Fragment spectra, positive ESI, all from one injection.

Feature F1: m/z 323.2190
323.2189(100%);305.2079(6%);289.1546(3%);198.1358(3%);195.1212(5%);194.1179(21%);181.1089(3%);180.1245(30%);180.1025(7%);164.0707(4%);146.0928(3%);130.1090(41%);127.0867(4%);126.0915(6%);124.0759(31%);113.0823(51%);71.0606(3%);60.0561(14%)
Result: Formula candidates: C15H27N6O2+ 0.74. Top candidate: [M+H]+ of C15H26N6O2. If C15H27N6O2+: fragments: 305.2079 C15H25N6O+, 198.1358 C8H16N5O+, 194.1179 C11H16NO2+, 181.1089 C8H13N4O+, 180.1245 C8H14N5+, 180.1025 C10H14NO2+, 164.0707 C9H10NO2+, 146.0928 C5H12N3O2+, 127.0867 C6H11N2O+, 126.0915 C7H12NO+, 124.0759 C7H10NO+, 113.0823 C4H9N4+, 71.0606 C3H7N2+. Losses from the precursor: H2O to 305.2079. Retention time: 2.5 min.

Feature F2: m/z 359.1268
359.1266(29%) <C18H20ClN4O2+ (precursor)>;351.0631(3%);341.1163(14%) <C18H18ClN4O+ (H2O lost)>;270.0432(4%);259.0268(7%) <C13H8ClN2O2+ (C5H12N2 lost)>;254.7149(2%);231.0318(3%);103.0389(3%);102.1107(5%);101.1074(100%) <C5H13N2+>;99.0916(10%) <C5H11N2+>;89.0597(4%);87.0441(4%);86.0965(5%) <C5H12N+>;84.0808(7%) <C5H10N+>;72.0810(4%) <C4H10N+>;70.0655(4%) <C4H8N+>;58.0656(10%) <C3H8N+>
Result: Best ion formula, uncertain: C18H20ClN4O2+. Estimated probability 0.59. Retention time: 2.2 min.

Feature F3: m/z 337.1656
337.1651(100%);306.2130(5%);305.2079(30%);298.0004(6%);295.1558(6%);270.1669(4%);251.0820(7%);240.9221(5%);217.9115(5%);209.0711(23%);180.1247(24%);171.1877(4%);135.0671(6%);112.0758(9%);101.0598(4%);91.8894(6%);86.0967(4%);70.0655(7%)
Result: Losses from the precursor: C2H2O to 295.1558. By mass alone: 135.0671 C6H7N4+, 112.0758 C6H10NO+, 101.0598 C5H9O2+, 86.0967 C5H12N+, 70.0655 C4H8N+. Commonly read as 70.0655 (proline immonium), though other structures fit. Retention time: 2.4 min.

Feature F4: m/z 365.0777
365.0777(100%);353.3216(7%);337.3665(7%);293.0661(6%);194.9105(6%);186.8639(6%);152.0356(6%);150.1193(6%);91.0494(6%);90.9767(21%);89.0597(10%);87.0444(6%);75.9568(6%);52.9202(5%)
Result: By mass alone: 89.0597 C4H9O2+, 87.0444 C4H7O2+. Commonly read as 89.0597 (polyethylene glycol unit), though other structures fit. Retention time: 2.6 min.

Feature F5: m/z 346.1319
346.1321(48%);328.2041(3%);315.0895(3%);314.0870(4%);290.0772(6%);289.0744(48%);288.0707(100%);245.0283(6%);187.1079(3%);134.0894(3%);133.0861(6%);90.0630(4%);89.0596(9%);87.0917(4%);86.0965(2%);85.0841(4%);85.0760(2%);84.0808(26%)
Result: By mass alone: 133.0861 C6H13O3+, 89.0596 C4H9O2+, 84.0808 C5H10N+. Commonly read as 84.0808 (lysine or pipecolate immonium), though other structures fit. Retention time: 2.2 min.

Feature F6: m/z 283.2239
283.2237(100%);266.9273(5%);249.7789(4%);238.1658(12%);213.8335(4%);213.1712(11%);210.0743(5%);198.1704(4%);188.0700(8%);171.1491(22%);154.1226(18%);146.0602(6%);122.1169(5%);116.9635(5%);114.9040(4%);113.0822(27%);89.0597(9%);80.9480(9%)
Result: Losses from the precursor: C2H7N to 238.1658. By mass alone: 113.0822 C4H9N4+, 89.0597 C4H9O2+. Commonly read as 89.0597 (polyethylene glycol unit), though other structures fit. Retention time: 2.3 min.

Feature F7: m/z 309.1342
309.1343(100%) <C17H17N4O2+ (precursor)>;281.1396(9%) <C16H17N4O+ (CO lost)>;275.0913(3%);267.0953(15%);266.0922(67%) <C15H12N3O2+ (C2H5N lost)>;265.1183(4%);238.0974(11%) <C14H12N3O+ (C3H5NO lost)>;225.0755(3%);221.0709(9%) <C14H9N2O+ (C3H8N2O lost)>;209.0713(10%) <C13H9N2O+ (C4H8N2O lost)>;200.0707(3%);150.9211(3%);136.0757(3%) <C8H10NO+ (C9H7N3O lost)>;130.0502(11%);123.0668(2%);90.9765(3%);86.0965(2%);68.0782(2%)
Result: Likely formula C17H16N4O2 ([M+H]+, ion C17H17N4O2+). Estimated probability 0.89. Retention time: 2.1 min.

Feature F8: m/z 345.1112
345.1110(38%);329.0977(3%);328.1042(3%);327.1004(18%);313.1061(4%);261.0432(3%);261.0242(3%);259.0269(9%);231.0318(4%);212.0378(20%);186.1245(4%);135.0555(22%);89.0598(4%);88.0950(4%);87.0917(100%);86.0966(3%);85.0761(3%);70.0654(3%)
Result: Formula candidates: C14H21N2O6S+ 0.65; C17H18ClN4O2+ 0.35. Top candidate: [M+H]+ of C14H20N2O6S. If C14H21N2O6S+: peaks explained: 327.1004 C14H19N2O5S+, 259.0269 C10H11O6S+, 231.0318 C9H11O5S+, 212.0378 C9H10NO3S+, 135.0555 C7H7N2O+, 89.0598 C4H9O2+, 87.0917 C4H11N2+. Losses from the precursor: H2O to 327.1004. Retention time: 2.0 min.

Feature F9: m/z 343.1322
343.1317(100%) <C18H20ClN4O+ (precursor)>;333.2765(4%);312.0895(7%) <C17H15ClN3O+ (CH5N lost)>;288.0714(18%);287.0773(12%);286.0738(90%) <C15H13ClN3O+ (C3H7N lost)>;245.1857(7%);243.0318(4%) <C13H8ClN2O+ (C5H12N2 lost)>;231.1698(8%);227.1752(8%);213.1600(29%);199.1808(11%);185.1651(66%);133.0860(5%);89.0598(5%);86.0964(96%) <C5H12N+>;84.0809(23%) <C5H10N+>;72.0810(26%) <C4H10N+>
Result: Likely formula C18H19ClN4O ([M+H]+, ion C18H20ClN4O+). Likely class: Benzodiazepines. A better scan would help confirm this. Estimated probability 0.90. Retention time: 2.7 min.

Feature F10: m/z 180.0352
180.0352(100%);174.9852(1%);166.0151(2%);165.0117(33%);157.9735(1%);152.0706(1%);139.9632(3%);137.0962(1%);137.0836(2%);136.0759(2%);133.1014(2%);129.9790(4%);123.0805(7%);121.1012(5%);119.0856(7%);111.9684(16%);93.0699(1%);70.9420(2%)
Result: Unknown. Retention time: 2.7 min.

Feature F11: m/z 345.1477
345.1479(24%) <C18H22ClN4O+ (precursor)>;329.1240(1%);328.1210(4%) <C18H19ClN3O+ (NH3 lost)>;300.1456(1%);289.0743(1%);288.0710(8%);287.0775(1%);247.0443(4%);246.0508(4%);245.0475(22%) <C13H10ClN2O+ (C5H12N2 lost)>;133.0860(2%);102.1106(4%);101.1074(100%) <C5H13N2+>;99.0917(3%);89.0597(2%);87.0917(1%);84.0808(3%);58.0655(6%) <C3H8N+>
Result: Tentatively CN1CCN(C(=O)c2ccccc2Nc2ccc(Cl)cc2N)CC1 (C18H21ClN4O, [M+H]+). Likely class: Benzene and substituted derivatives. Estimated probability 0.52. Retention time: 2.3 min.
Candidates for C18H21ClN4O [M+H]+, with the chance of each: CN1CCN(C(=O)c2ccccc2Nc2ccc(Cl)cc2N)CC1 52%; other 48%

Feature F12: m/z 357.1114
357.1110(100%) <C15H21N2O6S+ (precursor)>;331.1136(2%);329.1159(6%) <C14H21N2O5S+ (CO lost)>;288.9214(3%);286.0737(4%) <C12H16NO5S+ (C3H5NO lost)>;271.0440(3%);245.0293(5%);244.0344(3%);243.0318(28%) <C10H11O5S+ (C5H10N2O lost)>;234.7945(2%);220.9343(8%);208.0630(11%);160.1924(2%);91.8880(4%);90.9767(15%);86.0964(2%) <C5H12N+>;85.0759(2%) <C4H9N2+>;70.0653(4%) <C4H8N+>
Result: Best ion formula, uncertain: C15H21N2O6S+. This ion alone may not settle the call. Estimated probability 0.71. Retention time: 2.7 min.

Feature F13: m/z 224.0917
224.0915(7%) <C11H14NO4+ (precursor)>;206.0816(8%) <C11H12NO3+ (H2O lost)>;200.9727(30%);183.0851(14%);182.0814(100%) <C9H12NO3+ (C2H2O lost)>;177.9564(15%);165.0741(13%);165.0546(7%) <C9H9O3+ (C2H5NO lost)>;164.0705(80%) <C9H10NO2+ (C2H4O2 lost)>;159.9692(21%);156.9824(7%);155.9747(22%);141.9587(35%);137.9645(11%);131.9746(7%);122.0601(55%) <C7H8NO+ (C4H6O3 lost)>;113.9638(32%);93.0697(6%) <C7H9+ (C4H5NO4 lost)>
Result: Likely formula C11H13NO4 ([M+H]+, ion C11H14NO4+). A better scan would help confirm this. Estimated probability 0.86. Retention time: 2.3 min.

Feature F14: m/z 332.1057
332.1052(50%) <C16H18N3O3S+ (precursor)>;300.1295(4%);299.1256(13%);288.0714(3%);247.0445(10%);246.0502(5%);245.0474(18%);199.0619(7%);198.0586(83%) <C9H12NO2S+ (C7H6N2O lost)>;167.0940(6%);166.0863(5%) <C9H12NO2+ (C7H6N2OS lost)>;152.0706(7%) <C8H10NO2+ (C8H8N2OS lost)>;139.0755(4%);138.0915(12%) <C8H12NO+ (C8H6N2O2S lost)>;135.0555(34%) <C7H7N2O+ (C9H11NO2S lost)>;88.0950(4%);87.0917(100%) <C4H11N2+>;70.0653(5%) <C4H8N+>
Result: Likely formula C16H17N3O3S ([M+H]+, ion C16H18N3O3S+). Likely class: Benzimidazoles. A better scan would help confirm this. Estimated probability 0.91. Retention time: 2.3 min.
Candidates for C16H17N3O3S [M+H]+, with the chance of each: COc1c(CO)cnc(CSc2nc3ccc(O)cc3[nH]2)c1C (in silico) 14%; COc1c(C)cnc(CSc2nc3ccc(O)cc3[nH]2)c1OC 8%; other 78%

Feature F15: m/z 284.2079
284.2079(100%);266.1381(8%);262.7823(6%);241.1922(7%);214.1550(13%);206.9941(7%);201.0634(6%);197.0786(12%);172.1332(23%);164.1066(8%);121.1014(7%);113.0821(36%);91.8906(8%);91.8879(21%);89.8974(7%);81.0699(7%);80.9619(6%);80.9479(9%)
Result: By mass alone: 121.1014 C9H13+, 113.0821 C4H9N4+, 81.0699 C6H9+. Retention time: 2.7 min.

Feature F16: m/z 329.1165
329.1162(100%) <C17H18ClN4O+ (precursor)>;288.0712(8%);287.0775(7%);286.0741(25%) <C15H13ClN3O+ (C2H5N lost)>;269.0476(5%) <C15H10ClN2O+ (C2H8N2 lost)>;243.0319(7%) <C13H8ClN2O+ (C4H10N2 lost)>;199.1445(23%);197.0789(9%);185.1652(7%);171.1492(36%);130.1228(31%);123.1170(11%) <C9H15+>;116.1071(13%);87.0917(8%) <C4H11N2+>;86.0965(9%) <C5H12N+>;81.0699(6%) <C6H9+>;72.0810(57%) <C4H10N+>;70.0654(15%) <C4H8N+>
Result: Likely formula C17H17ClN4O ([M+H]+, ion C17H18ClN4O+). Likely class: Benzodiazepines. A better scan would help confirm this. Estimated probability 0.88. Retention time: 2.4 min.

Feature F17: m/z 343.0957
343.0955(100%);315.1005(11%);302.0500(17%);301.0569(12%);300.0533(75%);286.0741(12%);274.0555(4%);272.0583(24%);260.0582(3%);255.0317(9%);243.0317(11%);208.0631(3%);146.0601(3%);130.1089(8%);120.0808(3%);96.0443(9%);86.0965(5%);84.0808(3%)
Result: Formula candidates: C17H16ClN4O2+ 0.61; C14H19N2O6S+ 0.26. Top candidate: [M+H]+ of C17H15ClN4O2. If C17H16ClN4O2+: assigned ions: 315.1005 C16H16ClN4O+, 300.0533 C15H11ClN3O2+, 286.0741 C15H13ClN3O+, 272.0583 C14H11ClN3O+, 260.0582 C13H11ClN3O+, 255.0317 C14H8ClN2O+, 243.0317 C13H8ClN2O+, 208.0631 C10H11ClN3+, 146.0601 C9H8NO+, 120.0808 C8H10N+, 96.0443 C5H6NO+. Losses from the precursor: CO to 315.1005. Retention time: 2.6 min.

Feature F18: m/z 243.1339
226.1077(2%);225.1232(4%);208.0633(8%);147.0766(17%) <C5H11N2O3+ (C6H8O lost)>;132.1026(2%);131.0534(6%);130.0501(100%) <C5H8NO3+ (C6H11NO lost)>;129.0660(22%) <C5H9N2O2+ (C6H10O2 lost)>;114.0915(15%) <C6H12NO+ (C5H7NO3 lost)>;102.0550(3%);101.0710(5%) <C4H9N2O+ (C7H10O3 lost)>;101.0597(2%);97.0648(6%) <C6H9O+ (C5H10N2O3 lost)>;86.0965(46%) <C5H12N+ (C6H7NO4 lost)>;84.0445(19%) <C4H6NO+ (C7H13NO3 lost)>;83.0605(5%) <C4H7N2+ (C7H12O4 lost)>;70.0654(3%);69.0702(11%) <C5H9+ (C6H10N2O4 lost)>
Result: Likely formula C11H18N2O4 ([M+H]+, ion C11H19N2O4+). Likely class: Carboxylic acids and derivatives. Estimated probability 0.72. Retention time: 2.1 min.

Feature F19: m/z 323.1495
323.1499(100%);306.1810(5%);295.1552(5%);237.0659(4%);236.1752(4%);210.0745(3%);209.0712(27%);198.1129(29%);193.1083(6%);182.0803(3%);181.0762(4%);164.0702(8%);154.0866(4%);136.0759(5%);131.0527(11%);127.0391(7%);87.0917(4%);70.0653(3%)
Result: Losses from the precursor: CO to 295.1552. By mass alone: 154.0866 C8H12NO2+, 136.0759 C8H10NO+, 127.0391 C6H7O3+, 87.0917 C4H11N2+, 70.0653 C4H8N+. Commonly read as 136.0759 (tyrosine immonium), though other structures fit. Retention time: 2.3 min.

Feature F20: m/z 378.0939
378.0938(82%) <C17H20N3O3S2+ (precursor)>;345.1139(17%) <C17H19N3O3S+•>;332.0515(7%) <C15H14N3O2S2+ (C2H6O lost)>;293.8379(5%);267.9258(6%);246.0719(5%);243.0884(6%);232.9858(6%);211.0538(41%) <C9H11N2O2S+ (C8H9NOS lost)>;193.0436(10%) <C9H9N2OS+ (C8H11NO2S lost)>;169.0516(7%);168.0478(100%) <C8H10NOS+>;166.0150(5%);165.0118(30%) <C7H5N2OS+>;154.0861(30%) <C8H12NO2+>;137.0838(35%) <C8H11NO+•>;136.0758(24%) <C8H10NO+>;71.0492(5%) <C4H7O+>
Result: Best ion formula, uncertain: C17H20N3O3S2+. Estimated probability 0.66. Retention time: 2.4 min.

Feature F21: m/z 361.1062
361.1060(52%) <C17H18ClN4O3+ (precursor)>;345.0913(18%);344.0993(16%);343.1157(6%);343.0954(85%) <C17H16ClN4O2+ (H2O lost)>;325.0853(6%) <C17H14ClN4O+ (2 H2O lost)>;284.0586(5%) <C15H11ClN3O+ (C2H7NO2 lost)>;260.0395(18%);259.0472(14%);258.0428(100%) <C13H9ClN3O+ (C4H9NO2 lost)>;226.9512(3%);219.1496(8%);158.9642(8%);101.1073(5%) <C5H13N2+>;91.8887(5%);90.9766(15%);86.0966(6%) <C5H12N+>;86.0601(83%) <C4H8NO+>
Result: Best ion formula, uncertain: C17H18ClN4O3+. Estimated probability 0.55. Retention time: 2.3 min.

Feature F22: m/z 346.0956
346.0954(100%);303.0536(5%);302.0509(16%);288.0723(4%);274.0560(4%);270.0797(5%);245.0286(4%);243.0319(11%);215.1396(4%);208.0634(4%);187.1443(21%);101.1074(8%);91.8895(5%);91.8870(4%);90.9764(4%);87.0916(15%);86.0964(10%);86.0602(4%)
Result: By mass alone: 101.1074 C5H13N2+, 87.0916 C4H11N2+, 86.0964 C5H12N+, 86.0602 C4H8NO+. Commonly read as 86.0964 (leucine or isoleucine immonium), though other structures fit. Retention time: 2.5 min.

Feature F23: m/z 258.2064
258.2061(100%) <C14H28NO3+ (precursor)>;241.1988(7%);240.1960(33%) <C14H26NO2+ (H2O lost)>;222.1856(9%) <C14H24NO+ (2 H2O lost)>;211.7581(4%);160.1729(5%);156.8729(5%);130.1234(7%) <C7H16NO+ (C7H12O2 lost)>;126.0149(4%);123.1023(4%);113.0825(5%);97.0648(5%) <C6H9O+ (C8H19NO2 lost)>;91.8887(4%);84.9599(5%);82.8661(4%)
Result: Likely formula C14H27NO3 ([M+H]+, ion C14H28NO3+). Estimated probability 0.76. Retention time: 2.5 min.

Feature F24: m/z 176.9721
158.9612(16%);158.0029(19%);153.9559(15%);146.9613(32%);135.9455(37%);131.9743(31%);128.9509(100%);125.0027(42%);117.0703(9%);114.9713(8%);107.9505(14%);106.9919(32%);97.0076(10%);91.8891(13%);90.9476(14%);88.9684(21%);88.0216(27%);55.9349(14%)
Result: Reads as inorganic or metal-containing ion. Estimated probability 0.80. Retention time: 2.4 min.

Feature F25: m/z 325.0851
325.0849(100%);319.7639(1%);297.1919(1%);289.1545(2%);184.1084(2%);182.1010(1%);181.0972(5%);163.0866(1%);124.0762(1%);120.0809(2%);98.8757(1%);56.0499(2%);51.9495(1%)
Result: Formula candidates: C14H17N2O5S+ 0.36. By mass alone: 124.0762 C7H10NO+, 120.0809 C8H10N+, 56.0499 C3H6N+. Commonly read as 120.0809 (phenylalanine immonium), though other structures fit. Retention time: 2.5 min.

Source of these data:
Organism: Homo sapiens
Acquired on: Q Exactive
Preparation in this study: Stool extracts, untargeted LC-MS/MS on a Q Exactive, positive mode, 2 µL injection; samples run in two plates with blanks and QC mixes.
Material: stool
Method: positive mode, Q Exactive
Clinical group: schizophrenia
Project: Schizophrenia and aging study
